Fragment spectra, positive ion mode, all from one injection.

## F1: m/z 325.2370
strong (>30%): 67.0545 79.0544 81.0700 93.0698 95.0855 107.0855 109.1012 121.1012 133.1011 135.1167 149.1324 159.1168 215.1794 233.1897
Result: Likely the lipid MG 16:3 (C19H32O4, [M+H]+). tR 5.2 min.
Peak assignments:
  67.0545 = C5H7+
  79.0544 = C6H7+
  81.0700 = C6H9+
  93.0698 = C7H9+
  95.0855 = C7H11+
  107.0855 = C8H11+
  109.1012 = C8H13+
  121.1012 = C9H13+
  133.1011 = C10H13+
  135.1167 = C10H15+
  149.1324 = C11H17+
  159.1168 = C12H15+
  215.1794 = C16H23+
  233.1897 = C16H25O+

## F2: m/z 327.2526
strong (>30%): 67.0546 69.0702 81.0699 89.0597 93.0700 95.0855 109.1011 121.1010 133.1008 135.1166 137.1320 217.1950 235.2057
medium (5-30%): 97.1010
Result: A weak lead: MG 16:2, C19H34O4, [M+H]+. tR 5.5 min.
Peak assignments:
  67.0546 = C5H7+
  69.0702 = C5H9+
  81.0699 = C6H9+
  93.0700 = C7H9+
  95.0855 = C7H11+
  97.1010 = C7H13+
  109.1011 = C8H13+
  121.1010 = C9H13+
  133.1008 = C10H13+
  135.1166 = C10H15+
  137.1320 = C10H17+
  217.1950 = C16H25+
  235.2057 = C16H27O+

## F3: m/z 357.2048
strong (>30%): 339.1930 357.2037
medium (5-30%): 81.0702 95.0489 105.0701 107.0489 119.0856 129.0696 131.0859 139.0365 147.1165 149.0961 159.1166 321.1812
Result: Tentative composition C22H29O4+. This ion alone may not settle the call. tR 4.9 min.

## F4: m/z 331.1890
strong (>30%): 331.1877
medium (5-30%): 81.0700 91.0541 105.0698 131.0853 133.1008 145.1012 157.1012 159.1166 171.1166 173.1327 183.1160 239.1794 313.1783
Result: Mass differences fit H2O to 313.1783. Fragments with one fitting formula: 173.1327 C13H17+, 171.1166 C13H15+, 159.1166 C12H15+, 157.1012 C12H13+, 145.1012 C11H13+, 133.1008 C10H13+, 131.0853 C10H11+, 105.0698 C8H9+, 91.0541 C7H7+, 81.0700 C6H9+. No formula scored well. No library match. tR 4.9 min.

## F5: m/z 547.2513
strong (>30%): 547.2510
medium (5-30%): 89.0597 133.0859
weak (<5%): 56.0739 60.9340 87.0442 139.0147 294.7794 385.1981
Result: Tentative composition C27H40NaO10+. tR 4.7 min.
Peak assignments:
  87.0442 = C4H7O2+
  89.0597 = C4H9O2+
  133.0859 = C6H13O3+
  385.1981 = C21H30NaO5+
  547.2510 = precursor
Chance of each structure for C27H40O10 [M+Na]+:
  CC12CCC(=O)C=C1CCC1C2C(O)CC2(C)C1CCC2(O)C(=O)COC1OC(CO)C(O)C(O)C1O: 11%
  other: 89%

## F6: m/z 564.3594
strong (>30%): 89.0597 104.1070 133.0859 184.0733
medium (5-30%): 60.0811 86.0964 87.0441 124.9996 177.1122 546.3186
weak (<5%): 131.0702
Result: Fragments with one fitting formula: 133.0859 C6H13O3+, 104.1070 C5H14NO+, 89.0597 C4H9O2+, 87.0441 C4H7O2+, 86.0964 C5H12N+, 60.0811 C3H10N+. No formula scored well. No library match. tR 4.8 min.

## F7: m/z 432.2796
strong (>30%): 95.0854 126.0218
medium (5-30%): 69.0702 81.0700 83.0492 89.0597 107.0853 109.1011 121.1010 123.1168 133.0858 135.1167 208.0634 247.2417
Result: C22H42NO5S+; most likely C22H41NO5S as [M+H]+. No structure assigned. tR 4.6 min.
Peak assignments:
  69.0702 = C5H9+
  81.0700 = C6H9+
  83.0492 = C5H7O+
  95.0854 = C7H11+
  107.0853 = C8H11+
  109.1011 = C8H13+
  121.1010 = C9H13+
  123.1168 = C9H15+
  126.0218 = C2H8NO3S+
  135.1167 = C10H15+
  208.0634 = C7H14NO4S+
  247.2417 = C18H31+

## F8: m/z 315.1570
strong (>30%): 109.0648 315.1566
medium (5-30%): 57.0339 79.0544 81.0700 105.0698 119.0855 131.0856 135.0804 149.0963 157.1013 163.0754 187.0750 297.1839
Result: Tentative composition C17H24NaO4+. A better scan would help confirm this. tR 4.8 min.
Peak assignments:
  57.0339 = C3H5O+
  79.0544 = C6H7+
  81.0700 = C6H9+
  105.0698 = C8H9+
  109.0648 = C7H9O+
  119.0855 = C9H11+
  131.0856 = C10H11+
  135.0804 = C9H11O+
  149.0963 = C10H13O+
  157.1013 = C12H13+
  163.0754 = C10H11O2+
  187.0750 = C12H11O2+
  315.1566 = precursor
Chance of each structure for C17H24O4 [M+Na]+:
  isotrichodermin, CC(=O)OC1CC2(C)C3(C)CCC(C)=CC3OC1C21CO1: 14%
  CC(=O)OC1CC2C(C)CCC3C(C)C(=O)OC23C=C1C: 4%
  other: 82%

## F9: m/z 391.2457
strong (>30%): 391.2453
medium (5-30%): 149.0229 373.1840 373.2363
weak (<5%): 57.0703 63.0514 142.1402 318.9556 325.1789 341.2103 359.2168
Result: C21H36NaO5+; most likely C21H36O5 as [M+Na]+. No structure assigned. tR 5.2 min.

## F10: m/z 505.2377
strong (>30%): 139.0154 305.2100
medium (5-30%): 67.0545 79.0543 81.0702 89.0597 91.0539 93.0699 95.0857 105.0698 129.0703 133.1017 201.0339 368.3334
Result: Fragments with one fitting formula: 129.0703 C10H9+, 105.0698 C8H9+, 95.0857 C7H11+, 93.0699 C7H9+, 91.0539 C7H7+, 89.0597 C4H9O2+, 81.0702 C6H9+, 79.0543 C6H7+, 67.0545 C5H7+. No formula scored well. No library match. tR 5.0 min.

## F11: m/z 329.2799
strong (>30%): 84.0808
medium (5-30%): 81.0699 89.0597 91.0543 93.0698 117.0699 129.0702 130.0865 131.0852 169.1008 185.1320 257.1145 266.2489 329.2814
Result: Tentatively Lys-C12:0, CCCCCCCCCCCC(=O)NC(CCCCN)C(=O)O or a related isomer (C18H36N2O3, [M+H]+). tR 5.0 min.
Peak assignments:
  81.0699 = C6H9+
  84.0808 = C5H10N+
  91.0543 = C7H7+
  93.0698 = C7H9+
  117.0699 = C9H9+
  129.0702 = C10H9+
  130.0865 = C6H12NO2+
  131.0852 = C10H11+
  169.1008 = C13H13+
  329.2814 = precursor
Chance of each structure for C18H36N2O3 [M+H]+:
  Lauroyl Lysine, CCCCCCCCCCCC(=O)NCCCCC(N)C(=O)O: 7%
  Lys-C12:0, CCCCCCCCCCCC(=O)NC(CCCCN)C(=O)O: 7%
  other: 86%

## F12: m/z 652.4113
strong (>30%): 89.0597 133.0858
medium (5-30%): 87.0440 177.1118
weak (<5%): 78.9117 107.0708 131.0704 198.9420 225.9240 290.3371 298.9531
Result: Likely HO-PEG14-OH, OCCOCCOCCOCCOCCOCCOCCOCCOCCOCCOCCOCCOCCOCCO (C28H58O15, [M+NH4]+). Class: Organooxygen compounds. tR 4.9 min.
Peak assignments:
  87.0440 = C4H7O2+
  89.0597 = C4H9O2+ (piece *CCOCCO)
  107.0708 = C4H11O3+ (piece *OCCOCCO)
  133.0858 = C6H13O3+ (piece *CCOCCOCCO)
  177.1118 = C8H17O4+ (piece *CCOCCOCCOCCO)
Chance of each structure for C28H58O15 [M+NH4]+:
  HO-PEG14-OH, OCCOCCOCCOCCOCCOCCOCCOCCOCCOCCOCCOCCOCCOCCO: 86%
  other: 14%

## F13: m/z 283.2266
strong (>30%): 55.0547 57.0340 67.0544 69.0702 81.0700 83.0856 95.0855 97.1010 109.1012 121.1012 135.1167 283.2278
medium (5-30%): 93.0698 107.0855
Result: C17H31O3+; most likely C17H32O4 as [M+H-H2O]+. No structure assigned. Class: Glycerolipids. tR 5.2 min.
Peak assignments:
  55.0547 = C4H7+
  57.0340 = C3H5O+
  67.0544 = C5H7+
  69.0702 = C5H9+
  81.0700 = C6H9+
  83.0856 = C6H11+
  93.0698 = C7H9+
  95.0855 = C7H11+
  97.1010 = C7H13+
  107.0855 = C8H11+
  109.1012 = C8H13+
  121.1012 = C9H13+
  135.1167 = C10H15+
  283.2278 = precursor

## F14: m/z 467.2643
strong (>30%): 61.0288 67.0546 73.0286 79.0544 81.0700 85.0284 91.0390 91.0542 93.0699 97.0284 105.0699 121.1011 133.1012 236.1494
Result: A weak lead: MGMG 16:4, C25H40O9, [M+H-H2O]+. tR 5.3 min.
Peak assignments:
  61.0288 = C2H5O2+
  67.0546 = C5H7+
  73.0286 = C3H5O2+
  79.0544 = C6H7+
  81.0700 = C6H9+
  85.0284 = C4H5O2+
  91.0390 = C3H7O3+
  91.0542 = C7H7+
  93.0699 = C7H9+
  97.0284 = C5H5O2+
  105.0699 = C8H9+
  121.1011 = C9H13+
  133.1012 = C10H13+

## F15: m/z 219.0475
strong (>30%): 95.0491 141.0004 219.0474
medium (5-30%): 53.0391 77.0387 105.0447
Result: Likely Diphenylsulfone, O=S(=O)(c1ccccc1)c1ccccc1 (C12H10O2S, [M+H]+). Class: Benzene and substituted derivatives. tR 4.8 min.
Peak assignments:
  53.0391 = C4H5+
  77.0387 = C6H5+ phenyl
  95.0491 = C6H7O+
  141.0004 = C6H5O2S+ (piece *S(=O)(=O)c1ccccc1)
  219.0474 = precursor
Chance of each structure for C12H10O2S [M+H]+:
  Diphenylsulfone, O=S(=O)(c1ccccc1)c1ccccc1: 90%
  other: 10%

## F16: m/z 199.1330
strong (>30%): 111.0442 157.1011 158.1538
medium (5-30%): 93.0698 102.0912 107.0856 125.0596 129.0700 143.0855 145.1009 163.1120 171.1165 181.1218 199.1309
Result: The ion is C11H19O3+. tR 4.6 min.

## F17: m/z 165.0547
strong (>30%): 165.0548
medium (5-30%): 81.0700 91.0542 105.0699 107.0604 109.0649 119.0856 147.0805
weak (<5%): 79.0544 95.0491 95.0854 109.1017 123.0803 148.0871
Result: The ion is C9H9O3+. A better scan would help confirm this. tR 4.7 min.
Peak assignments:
  79.0544 = C6H7+
  81.0700 = C6H9+
  91.0542 = C7H7+
  95.0491 = C6H7O+
  109.0649 = C7H9O+
  165.0548 = precursor

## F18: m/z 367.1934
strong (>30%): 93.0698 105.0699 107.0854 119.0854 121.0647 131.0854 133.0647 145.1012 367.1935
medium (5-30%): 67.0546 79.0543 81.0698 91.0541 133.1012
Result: Fragments with one fitting formula: 145.1012 C11H13+, 133.1012 C10H13+, 131.0854 C10H11+, 121.0647 C8H9O+, 119.0854 C9H11+, 107.0854 C8H11+, 105.0699 C8H9+, 93.0698 C7H9+, 91.0541 C7H7+, 81.0698 C6H9+, 79.0543 C6H7+, 67.0546 C5H7+. Ranked ion formulas (unconfirmed): C23H28ClN2+, score 0.30. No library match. tR 5.1 min.

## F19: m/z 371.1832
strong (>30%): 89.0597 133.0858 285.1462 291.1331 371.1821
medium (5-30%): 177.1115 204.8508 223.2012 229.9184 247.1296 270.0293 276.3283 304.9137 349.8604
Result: Tentative composition C20H28NaO5+. A better scan would help confirm this. tR 5.1 min.
Peak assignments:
  247.1296 = C13H20NaO3+
  285.1462 = C16H22NaO3+
  371.1821 = precursor

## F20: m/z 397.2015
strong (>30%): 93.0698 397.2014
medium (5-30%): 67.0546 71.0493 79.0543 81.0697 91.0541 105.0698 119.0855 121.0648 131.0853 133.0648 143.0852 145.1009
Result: Ranked ion formulas (unconfirmed): C24H29O5+, score 0.75; C25H25N4O+, score 0.12. Assuming C24H29O5+: fragment formulas: 145.1009 C11H13+, 143.0852 C11H11+, 133.0648 C9H9O+, 131.0853 C10H11+, 121.0648 C8H9O+, 119.0855 C9H11+, 105.0698 C8H9+, 93.0698 C7H9+, 91.0541 C7H7+, 81.0697 C6H9+, 79.0543 C6H7+, 71.0493 C4H7O+, 67.0546 C5H7+. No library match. tR 5.1 min.

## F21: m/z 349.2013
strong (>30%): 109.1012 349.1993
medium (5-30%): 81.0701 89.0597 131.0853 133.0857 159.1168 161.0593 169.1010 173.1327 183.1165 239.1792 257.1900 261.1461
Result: Tentative composition C20H29O5+. tR 4.5 min.
Peak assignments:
  81.0701 = C6H9+
  109.1012 = C8H13+
  131.0853 = C10H11+
  159.1168 = C12H15+
  161.0593 = C10H9O2+
  169.1010 = C13H13+
  173.1327 = C13H17+
  183.1165 = C14H15+
  239.1792 = C18H23+
  257.1900 = C18H25O+
  349.1993 = precursor

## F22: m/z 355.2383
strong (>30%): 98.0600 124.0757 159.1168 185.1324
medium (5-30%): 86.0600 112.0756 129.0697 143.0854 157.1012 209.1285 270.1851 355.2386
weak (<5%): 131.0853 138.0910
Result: Tentative composition C22H31N2O2+. tR 4.9 min.
Peak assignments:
  86.0600 = C4H8NO+
  98.0600 = C5H8NO+
  112.0756 = C6H10NO+
  124.0757 = C7H10NO+
  129.0697 = C10H9+
  131.0853 = C10H11+
  138.0910 = C8H12NO+
  143.0854 = C11H11+
  157.1012 = C12H13+
  159.1168 = C12H15+
  185.1324 = C14H17+
  209.1285 = C11H17N2O2+
  270.1851 = C18H24NO+
  355.2386 = precursor

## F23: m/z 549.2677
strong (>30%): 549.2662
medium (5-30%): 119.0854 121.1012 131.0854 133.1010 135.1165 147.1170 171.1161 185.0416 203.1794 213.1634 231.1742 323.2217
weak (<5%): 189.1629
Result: Fragments with one fitting formula: 147.1170 C11H15+, 135.1165 C10H15+, 133.1010 C10H13+, 131.0854 C10H11+, 121.1012 C9H13+, 119.0854 C9H11+. No formula scored well. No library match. tR 5.0 min.

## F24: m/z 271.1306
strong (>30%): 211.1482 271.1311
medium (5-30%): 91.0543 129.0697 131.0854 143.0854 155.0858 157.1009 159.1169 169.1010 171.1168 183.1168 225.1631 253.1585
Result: C15H20NaO3+; most likely C15H20O3 as [M+Na]+. No structure assigned. tR 4.9 min.
Peak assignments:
  91.0543 = C7H7+
  129.0697 = C10H9+
  131.0854 = C10H11+
  143.0854 = C11H11+
  155.0858 = C12H11+
  157.1009 = C12H13+
  159.1169 = C12H15+
  169.1010 = C13H13+
  171.1168 = C13H15+
  183.1168 = C14H15+
  271.1311 = precursor

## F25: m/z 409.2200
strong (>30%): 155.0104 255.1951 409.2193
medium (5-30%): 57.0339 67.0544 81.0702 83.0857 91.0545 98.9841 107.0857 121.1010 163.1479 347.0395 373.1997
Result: Mass differences fit 2 H2O to 373.1997. Fragments with one fitting formula: 163.1479 C12H19+, 121.1010 C9H13+, 107.0857 C8H11+, 91.0545 C7H7+, 83.0857 C6H11+, 81.0702 C6H9+, 67.0544 C5H7+, 57.0339 C3H5O+. No formula scored well. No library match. tR 4.7 min.

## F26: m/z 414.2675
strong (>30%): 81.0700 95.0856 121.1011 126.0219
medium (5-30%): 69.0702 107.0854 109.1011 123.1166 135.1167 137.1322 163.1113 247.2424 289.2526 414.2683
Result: A weak lead: FA 20:3 amide of taurine, C22H39NO4S, [M+H]+. tR 4.6 min.
Peak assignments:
  69.0702 = C5H9+
  81.0700 = C6H9+
  95.0856 = C7H11+
  107.0854 = C8H11+
  109.1011 = C8H13+
  121.1011 = C9H13+
  123.1166 = C9H15+
  126.0219 = C2H8NO3S+
  135.1167 = C10H15+
  137.1322 = C10H17+
  163.1113 = C11H15O+
  247.2424 = C18H31+
  289.2526 = C20H33O+
  414.2683 = precursor

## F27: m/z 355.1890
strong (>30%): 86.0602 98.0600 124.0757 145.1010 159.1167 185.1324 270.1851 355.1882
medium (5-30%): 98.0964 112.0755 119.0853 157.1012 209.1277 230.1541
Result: Tentative composition C20H28NaO4+. A better scan would help confirm this. tR 5.0 min.

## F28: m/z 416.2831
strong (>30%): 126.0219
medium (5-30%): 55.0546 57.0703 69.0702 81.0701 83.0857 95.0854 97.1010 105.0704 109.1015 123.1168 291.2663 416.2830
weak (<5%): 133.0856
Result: C22H42NO4S+; most likely C22H41NO4S as [M+H]+. No structure assigned. Class: Fatty Acyls. tR 4.7 min.
Peak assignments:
  55.0546 = C4H7+
  57.0703 = C4H9+
  69.0702 = C5H9+
  81.0701 = C6H9+
  83.0857 = C6H11+
  95.0854 = C7H11+
  97.1010 = C7H13+
  105.0704 = C8H9+
  109.1015 = C8H13+
  123.1168 = C9H15+
  126.0219 = C2H8NO3S+
  416.2830 = precursor

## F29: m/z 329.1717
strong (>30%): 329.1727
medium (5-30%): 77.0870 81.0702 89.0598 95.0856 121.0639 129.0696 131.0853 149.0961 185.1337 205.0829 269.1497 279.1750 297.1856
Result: Tentative composition C18H26NaO4+. tR 5.0 min.
Peak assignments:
  81.0702 = C6H9+
  95.0856 = C7H11+
  121.0639 = C8H9O+
  129.0696 = C10H9+
  131.0853 = C10H11+
  149.0961 = C10H13O+
  205.0829 = C10H14NaO3+
  329.1727 = precursor

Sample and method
Source given for the study: environmental samples
Instrument: Q Exactive
Run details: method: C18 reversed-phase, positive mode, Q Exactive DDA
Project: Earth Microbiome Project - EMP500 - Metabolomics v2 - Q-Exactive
